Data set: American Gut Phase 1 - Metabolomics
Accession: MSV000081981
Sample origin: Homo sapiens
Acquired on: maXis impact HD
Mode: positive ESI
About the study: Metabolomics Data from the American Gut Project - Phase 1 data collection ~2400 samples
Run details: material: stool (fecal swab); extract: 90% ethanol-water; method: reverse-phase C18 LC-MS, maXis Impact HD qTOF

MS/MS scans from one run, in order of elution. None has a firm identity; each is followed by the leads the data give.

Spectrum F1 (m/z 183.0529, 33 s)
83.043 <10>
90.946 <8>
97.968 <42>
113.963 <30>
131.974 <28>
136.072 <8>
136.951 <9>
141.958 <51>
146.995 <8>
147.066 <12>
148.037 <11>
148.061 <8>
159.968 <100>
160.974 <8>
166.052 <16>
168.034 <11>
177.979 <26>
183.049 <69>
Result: Likely inorganic or metal-containing ion.

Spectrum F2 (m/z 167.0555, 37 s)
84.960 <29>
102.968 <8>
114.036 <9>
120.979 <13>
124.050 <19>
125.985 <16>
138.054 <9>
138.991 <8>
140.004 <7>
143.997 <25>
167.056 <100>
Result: Neutral losses: HNCO to 124.050. Small ions: 124.050 C5H6N3O+.

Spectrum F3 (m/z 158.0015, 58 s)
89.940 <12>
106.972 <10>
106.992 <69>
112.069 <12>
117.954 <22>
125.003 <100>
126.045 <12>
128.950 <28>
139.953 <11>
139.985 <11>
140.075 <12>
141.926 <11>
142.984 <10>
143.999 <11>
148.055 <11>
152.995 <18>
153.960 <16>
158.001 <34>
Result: Neutral losses: C5H8 to 89.940.

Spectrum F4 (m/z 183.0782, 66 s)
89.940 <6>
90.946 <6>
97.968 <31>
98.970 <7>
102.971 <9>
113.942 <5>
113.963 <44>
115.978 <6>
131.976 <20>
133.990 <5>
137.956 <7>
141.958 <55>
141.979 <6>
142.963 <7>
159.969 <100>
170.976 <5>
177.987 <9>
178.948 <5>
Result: Likely inorganic or metal-containing ion.

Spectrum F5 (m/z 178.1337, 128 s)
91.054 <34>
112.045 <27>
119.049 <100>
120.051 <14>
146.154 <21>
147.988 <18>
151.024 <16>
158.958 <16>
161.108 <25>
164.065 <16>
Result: Tentative composition C10H16N3+.

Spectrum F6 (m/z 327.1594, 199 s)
131.048 <8>
133.064 <16>
137.059 <100> "C8H9O2+"
145.066 <9> "C10H9O+"
151.077 <10>
163.076 <26> "C10H11O2+"
164.079 <4>
263.105 <6>
295.134 <28> "C19H19O3+ (CH4O lost)"
296.140 <5>
327.156 <44> "precursor"
Result: The ion is C20H23O4+. A better scan would help confirm this.
Possible structures for C20H26O6 [M+H-2H2O]+ (probability): Secoisolariciresinol, COc1cc(CC(CO)C(CO)Cc2ccc(O)c(OC)c2)ccc1O 10%; not listed 90%

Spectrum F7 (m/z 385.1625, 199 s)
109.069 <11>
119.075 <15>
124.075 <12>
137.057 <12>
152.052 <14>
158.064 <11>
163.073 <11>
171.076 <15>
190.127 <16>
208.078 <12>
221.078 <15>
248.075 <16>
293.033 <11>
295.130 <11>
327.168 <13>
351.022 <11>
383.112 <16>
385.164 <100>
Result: Ion C20H26NaO6+, likely [M+Na]+ of C20H26O6; structure open. Some main peaks are unassigned, so the spectrum may be mixed.

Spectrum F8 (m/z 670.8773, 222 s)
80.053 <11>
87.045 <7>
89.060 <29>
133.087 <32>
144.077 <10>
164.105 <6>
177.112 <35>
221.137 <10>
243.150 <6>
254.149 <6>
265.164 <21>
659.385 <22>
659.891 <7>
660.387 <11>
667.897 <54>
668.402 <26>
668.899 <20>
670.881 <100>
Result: Small ions: 144.077 C5H10N3O2+, 89.060 C4H9O2+, 87.045 C4H7O2+. Often a marker: 89.060 (polyethylene glycol unit); isomers are possible.
